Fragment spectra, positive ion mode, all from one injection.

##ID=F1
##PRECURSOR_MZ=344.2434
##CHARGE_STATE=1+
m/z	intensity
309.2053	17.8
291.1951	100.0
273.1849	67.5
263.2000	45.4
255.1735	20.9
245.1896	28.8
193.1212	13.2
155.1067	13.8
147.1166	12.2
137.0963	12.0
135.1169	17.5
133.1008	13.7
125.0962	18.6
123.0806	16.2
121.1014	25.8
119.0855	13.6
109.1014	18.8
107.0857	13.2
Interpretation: By mass alone: 155.1067 C9H15O2+, 135.1169 C10H15+, 125.0962 C8H13O+, 123.0806 C8H11O+, 109.1014 C8H13+. Retention 4.4 min.

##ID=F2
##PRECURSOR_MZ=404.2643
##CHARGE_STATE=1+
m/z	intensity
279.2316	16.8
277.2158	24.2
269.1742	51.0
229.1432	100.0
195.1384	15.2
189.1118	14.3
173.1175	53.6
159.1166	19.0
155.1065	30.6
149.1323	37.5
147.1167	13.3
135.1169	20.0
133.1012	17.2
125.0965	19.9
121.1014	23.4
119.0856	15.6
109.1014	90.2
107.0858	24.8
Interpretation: By mass alone: 173.1175 C9H17O3+, 155.1065 C9H15O2+, 149.1323 C11H17+, 109.1014 C8H13+, 107.0858 C8H11+. Retention 4.4 min.

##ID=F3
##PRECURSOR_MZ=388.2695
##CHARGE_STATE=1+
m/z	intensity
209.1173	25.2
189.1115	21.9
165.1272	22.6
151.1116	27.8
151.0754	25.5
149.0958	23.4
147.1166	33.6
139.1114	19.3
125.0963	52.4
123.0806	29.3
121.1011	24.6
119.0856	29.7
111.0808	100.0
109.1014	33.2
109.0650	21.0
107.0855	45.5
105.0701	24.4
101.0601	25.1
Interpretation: By mass alone: 147.1166 C11H15+, 125.0963 C8H13O+, 111.0808 C7H11O+, 109.1014 C8H13+, 107.0855 C8H11+. Retention 4.4 min.

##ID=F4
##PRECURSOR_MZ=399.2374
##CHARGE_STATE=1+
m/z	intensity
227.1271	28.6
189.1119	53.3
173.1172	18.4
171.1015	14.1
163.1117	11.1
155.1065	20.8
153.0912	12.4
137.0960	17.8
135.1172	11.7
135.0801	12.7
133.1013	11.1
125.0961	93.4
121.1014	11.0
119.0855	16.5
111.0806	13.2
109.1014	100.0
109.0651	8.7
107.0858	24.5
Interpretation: By mass alone: 173.1172 C9H17O3+, 155.1065 C9H15O2+, 125.0961 C8H13O+, 109.1014 C8H13+, 107.0858 C8H11+. Retention 4.4 min.

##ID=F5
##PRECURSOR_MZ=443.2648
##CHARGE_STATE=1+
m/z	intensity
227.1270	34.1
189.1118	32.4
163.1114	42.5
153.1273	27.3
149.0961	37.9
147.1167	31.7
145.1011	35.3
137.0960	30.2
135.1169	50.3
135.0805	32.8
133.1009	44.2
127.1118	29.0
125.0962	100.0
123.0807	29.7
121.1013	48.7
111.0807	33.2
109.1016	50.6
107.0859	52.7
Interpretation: By mass alone: 149.0961 C10H13O+, 135.1169 C10H15+, 125.0962 C8H13O+, 109.1016 C8H13+, 107.0859 C8H11+. Retention 4.4 min.

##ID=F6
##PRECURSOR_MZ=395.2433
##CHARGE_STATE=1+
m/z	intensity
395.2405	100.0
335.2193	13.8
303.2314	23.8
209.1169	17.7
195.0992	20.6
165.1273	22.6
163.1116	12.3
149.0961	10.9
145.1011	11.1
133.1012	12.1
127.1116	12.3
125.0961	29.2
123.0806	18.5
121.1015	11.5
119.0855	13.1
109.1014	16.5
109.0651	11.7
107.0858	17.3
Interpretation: By mass alone: 165.1273 C11H17O+, 125.0961 C8H13O+, 123.0806 C8H11O+, 109.1014 C8H13+, 107.0858 C8H11+. Retention 4.5 min.

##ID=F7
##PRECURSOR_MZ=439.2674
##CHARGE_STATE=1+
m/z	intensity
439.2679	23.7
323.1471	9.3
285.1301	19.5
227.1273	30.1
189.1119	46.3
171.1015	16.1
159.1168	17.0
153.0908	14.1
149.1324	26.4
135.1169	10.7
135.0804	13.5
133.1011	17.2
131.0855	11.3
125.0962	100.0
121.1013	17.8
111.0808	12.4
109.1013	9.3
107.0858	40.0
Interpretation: By mass alone: 171.1015 C9H15O3+, 159.1168 C12H15+, 149.1324 C11H17+, 125.0962 C8H13O+, 107.0858 C8H11+. Retention 4.5 min.

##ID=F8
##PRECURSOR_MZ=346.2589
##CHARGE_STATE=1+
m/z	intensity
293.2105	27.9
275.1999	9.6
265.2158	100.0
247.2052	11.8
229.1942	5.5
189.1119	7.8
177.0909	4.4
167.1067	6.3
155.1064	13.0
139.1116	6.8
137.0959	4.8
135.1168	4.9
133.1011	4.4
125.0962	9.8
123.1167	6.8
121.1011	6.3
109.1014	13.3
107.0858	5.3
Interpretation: By mass alone: 155.1064 C9H15O2+, 139.1116 C9H15O+, 125.0962 C8H13O+, 123.1167 C9H15+, 109.1014 C8H13+. Retention 4.5 min.

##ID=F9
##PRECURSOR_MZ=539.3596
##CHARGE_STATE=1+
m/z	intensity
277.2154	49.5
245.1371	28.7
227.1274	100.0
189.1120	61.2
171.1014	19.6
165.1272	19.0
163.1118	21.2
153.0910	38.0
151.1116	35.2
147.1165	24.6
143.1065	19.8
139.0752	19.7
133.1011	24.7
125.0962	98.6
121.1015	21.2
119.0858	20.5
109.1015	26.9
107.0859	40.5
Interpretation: By mass alone: 151.1116 C10H15O+, 147.1165 C11H15+, 125.0962 C8H13O+, 109.1015 C8H13+, 107.0859 C8H11+. Retention 4.5 min.

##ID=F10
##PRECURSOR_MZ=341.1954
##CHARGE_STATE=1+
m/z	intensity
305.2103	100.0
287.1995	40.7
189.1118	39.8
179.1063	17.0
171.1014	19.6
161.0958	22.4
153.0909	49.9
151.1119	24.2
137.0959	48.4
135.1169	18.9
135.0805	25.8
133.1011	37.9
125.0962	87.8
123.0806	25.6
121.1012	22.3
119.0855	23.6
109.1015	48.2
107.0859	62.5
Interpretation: By mass alone: 137.0959 C9H13O+, 135.0805 C9H11O+, 125.0962 C8H13O+, 109.1015 C8H13+, 107.0859 C8H11+. Retention 4.5 min.

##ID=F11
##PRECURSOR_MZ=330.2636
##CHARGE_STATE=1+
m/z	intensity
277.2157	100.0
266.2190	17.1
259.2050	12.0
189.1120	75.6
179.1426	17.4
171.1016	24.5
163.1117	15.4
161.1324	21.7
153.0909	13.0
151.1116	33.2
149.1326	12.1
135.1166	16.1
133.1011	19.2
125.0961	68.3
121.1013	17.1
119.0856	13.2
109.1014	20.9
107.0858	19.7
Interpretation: By mass alone: 171.1016 C9H15O3+, 125.0961 C8H13O+, 119.0856 C9H11+, 109.1014 C8H13+, 107.0858 C8H11+. Retention 4.5 min.

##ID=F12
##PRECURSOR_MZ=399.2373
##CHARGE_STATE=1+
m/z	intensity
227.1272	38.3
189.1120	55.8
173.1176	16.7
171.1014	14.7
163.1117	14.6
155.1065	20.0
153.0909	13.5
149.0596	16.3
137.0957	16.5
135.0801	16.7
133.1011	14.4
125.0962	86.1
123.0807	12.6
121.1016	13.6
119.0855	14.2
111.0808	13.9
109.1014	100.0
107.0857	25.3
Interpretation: By mass alone: 173.1176 C9H17O3+, 155.1065 C9H15O2+, 125.0962 C8H13O+, 109.1014 C8H13+, 107.0857 C8H11+. Retention 4.5 min.

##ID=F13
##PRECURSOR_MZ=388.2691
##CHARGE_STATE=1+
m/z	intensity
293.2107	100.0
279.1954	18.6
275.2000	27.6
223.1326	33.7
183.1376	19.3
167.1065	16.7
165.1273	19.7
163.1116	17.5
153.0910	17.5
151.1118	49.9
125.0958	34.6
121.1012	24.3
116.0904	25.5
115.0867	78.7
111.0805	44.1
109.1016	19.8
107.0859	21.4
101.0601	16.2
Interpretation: By mass alone: 151.1118 C10H15O+, 125.0958 C8H13O+, 115.0867 C5H11N2O+, 111.0805 C7H11O+, 107.0859 C8H11+. Retention 4.6 min.

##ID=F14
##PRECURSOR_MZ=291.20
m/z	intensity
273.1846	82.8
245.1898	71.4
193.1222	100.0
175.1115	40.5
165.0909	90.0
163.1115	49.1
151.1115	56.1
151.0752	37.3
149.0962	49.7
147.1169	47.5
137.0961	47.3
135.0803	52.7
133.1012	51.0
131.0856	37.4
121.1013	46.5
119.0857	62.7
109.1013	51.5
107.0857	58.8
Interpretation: Unassigned. Retention 4.6 min.

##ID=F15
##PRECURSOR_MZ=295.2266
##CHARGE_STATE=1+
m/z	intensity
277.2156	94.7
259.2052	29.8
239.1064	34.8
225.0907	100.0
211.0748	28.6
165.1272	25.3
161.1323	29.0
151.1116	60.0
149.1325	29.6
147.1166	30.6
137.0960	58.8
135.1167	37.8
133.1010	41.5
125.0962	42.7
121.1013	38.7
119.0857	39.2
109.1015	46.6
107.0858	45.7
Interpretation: By mass alone: 151.1116 C10H15O+, 137.0960 C9H13O+, 125.0962 C8H13O+, 109.1015 C8H13+, 107.0858 C8H11+. Retention 4.6 min.

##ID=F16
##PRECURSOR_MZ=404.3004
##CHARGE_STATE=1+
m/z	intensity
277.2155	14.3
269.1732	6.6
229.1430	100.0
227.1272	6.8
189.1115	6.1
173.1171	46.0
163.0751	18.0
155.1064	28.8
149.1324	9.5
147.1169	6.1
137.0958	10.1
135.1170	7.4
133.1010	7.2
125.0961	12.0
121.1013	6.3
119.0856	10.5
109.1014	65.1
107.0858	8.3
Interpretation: By mass alone: 173.1171 C9H17O3+, 155.1064 C9H15O2+, 125.0961 C8H13O+, 119.0856 C9H11+, 109.1014 C8H13+. Retention 4.6 min.

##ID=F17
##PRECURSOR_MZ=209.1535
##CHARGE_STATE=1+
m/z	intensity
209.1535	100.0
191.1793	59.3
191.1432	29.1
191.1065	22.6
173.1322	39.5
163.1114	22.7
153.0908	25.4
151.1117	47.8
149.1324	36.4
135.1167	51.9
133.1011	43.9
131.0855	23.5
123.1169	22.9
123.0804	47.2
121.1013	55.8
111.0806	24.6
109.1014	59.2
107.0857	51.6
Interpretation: By mass alone: 151.1117 C10H15O+, 135.1167 C10H15+, 123.0804 C8H11O+, 109.1014 C8H13+, 107.0857 C8H11+. Retention 4.6 min.

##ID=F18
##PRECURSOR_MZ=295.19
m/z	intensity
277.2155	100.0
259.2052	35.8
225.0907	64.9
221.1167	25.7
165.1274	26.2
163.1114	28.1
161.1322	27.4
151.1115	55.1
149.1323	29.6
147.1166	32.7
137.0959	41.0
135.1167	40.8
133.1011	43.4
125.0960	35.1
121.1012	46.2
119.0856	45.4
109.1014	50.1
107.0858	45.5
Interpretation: By mass alone: 151.1115 C10H15O+, 137.0959 C9H13O+, 119.0856 C9H11+, 109.1014 C8H13+, 107.0858 C8H11+. Retention 4.6 min.

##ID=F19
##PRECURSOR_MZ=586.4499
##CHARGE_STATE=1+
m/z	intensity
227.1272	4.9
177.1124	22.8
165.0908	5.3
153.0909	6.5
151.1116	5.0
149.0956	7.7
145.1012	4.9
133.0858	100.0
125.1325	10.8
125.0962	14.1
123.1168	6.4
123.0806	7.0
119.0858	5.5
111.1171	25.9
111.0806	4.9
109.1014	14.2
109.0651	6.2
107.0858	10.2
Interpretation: By mass alone: 125.1325 C9H17+, 125.0962 C8H13O+, 111.1171 C8H15+, 109.1014 C8H13+, 107.0858 C8H11+. Retention 4.6 min.

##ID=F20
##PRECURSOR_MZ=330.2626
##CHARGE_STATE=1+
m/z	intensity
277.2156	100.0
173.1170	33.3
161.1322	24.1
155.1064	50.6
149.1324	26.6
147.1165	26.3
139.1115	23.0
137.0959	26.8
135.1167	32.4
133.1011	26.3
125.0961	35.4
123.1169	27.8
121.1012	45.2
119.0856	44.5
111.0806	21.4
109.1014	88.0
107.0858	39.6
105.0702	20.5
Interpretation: By mass alone: 155.1064 C9H15O2+, 125.0961 C8H13O+, 119.0856 C9H11+, 109.1014 C8H13+, 107.0858 C8H11+. Retention 4.6 min.

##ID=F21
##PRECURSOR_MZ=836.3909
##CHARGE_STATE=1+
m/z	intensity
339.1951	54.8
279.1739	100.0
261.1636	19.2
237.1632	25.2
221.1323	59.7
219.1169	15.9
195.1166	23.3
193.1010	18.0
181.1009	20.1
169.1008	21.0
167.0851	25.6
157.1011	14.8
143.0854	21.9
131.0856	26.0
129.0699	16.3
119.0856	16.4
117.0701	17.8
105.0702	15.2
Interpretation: By mass alone: 169.1008 C13H13+, 143.0854 C11H11+, 131.0856 C10H11+, 119.0856 C9H11+, 117.0701 C9H9+. Retention 4.6 min.

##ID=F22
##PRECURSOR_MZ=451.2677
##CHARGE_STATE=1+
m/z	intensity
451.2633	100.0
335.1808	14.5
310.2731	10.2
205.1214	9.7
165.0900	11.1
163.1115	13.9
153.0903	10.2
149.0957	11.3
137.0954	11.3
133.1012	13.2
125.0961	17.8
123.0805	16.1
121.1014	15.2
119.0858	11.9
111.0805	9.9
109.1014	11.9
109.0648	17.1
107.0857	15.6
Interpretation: By mass alone: 163.1115 C11H15O+, 125.0961 C8H13O+, 123.0805 C8H11O+, 109.0648 C7H9O+, 107.0857 C8H11+. Retention 4.7 min.

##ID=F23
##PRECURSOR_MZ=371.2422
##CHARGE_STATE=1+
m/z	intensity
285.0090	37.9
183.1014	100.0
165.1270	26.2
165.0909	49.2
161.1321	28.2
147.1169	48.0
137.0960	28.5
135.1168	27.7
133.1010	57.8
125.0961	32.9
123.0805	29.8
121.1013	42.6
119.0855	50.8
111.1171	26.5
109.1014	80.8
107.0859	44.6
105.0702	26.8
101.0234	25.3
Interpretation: By mass alone: 147.1169 C11H15+, 125.0961 C8H13O+, 119.0855 C9H11+, 109.1014 C8H13+, 107.0859 C8H11+. Retention 4.7 min.

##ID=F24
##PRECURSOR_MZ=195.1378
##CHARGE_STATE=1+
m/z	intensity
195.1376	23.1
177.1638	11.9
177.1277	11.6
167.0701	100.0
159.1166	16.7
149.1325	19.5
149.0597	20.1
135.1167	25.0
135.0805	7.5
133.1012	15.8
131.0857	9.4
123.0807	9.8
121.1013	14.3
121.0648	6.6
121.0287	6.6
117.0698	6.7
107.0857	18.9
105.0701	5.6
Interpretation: By mass alone: 149.1325 C11H17+, 135.1167 C10H15+, 135.0805 C9H11O+, 123.0807 C8H11O+, 107.0857 C8H11+. Retention 4.7 min.

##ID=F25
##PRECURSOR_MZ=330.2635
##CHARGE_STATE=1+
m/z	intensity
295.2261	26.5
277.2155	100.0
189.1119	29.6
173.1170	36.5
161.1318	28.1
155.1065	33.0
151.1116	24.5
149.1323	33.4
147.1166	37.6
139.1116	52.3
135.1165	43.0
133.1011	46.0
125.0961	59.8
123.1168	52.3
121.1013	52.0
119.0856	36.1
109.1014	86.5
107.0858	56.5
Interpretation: By mass alone: 139.1116 C9H15O+, 125.0961 C8H13O+, 123.1168 C9H15+, 109.1014 C8H13+, 107.0858 C8H11+. Retention 4.7 min.

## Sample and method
The study covers: Homo sapiens, Felis catus
Mass spectrometer: qExactive
Method: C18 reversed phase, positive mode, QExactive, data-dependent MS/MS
Extract: 70% methanol swab extract
Title: Fermentation Festival Samples GNPS
Accession: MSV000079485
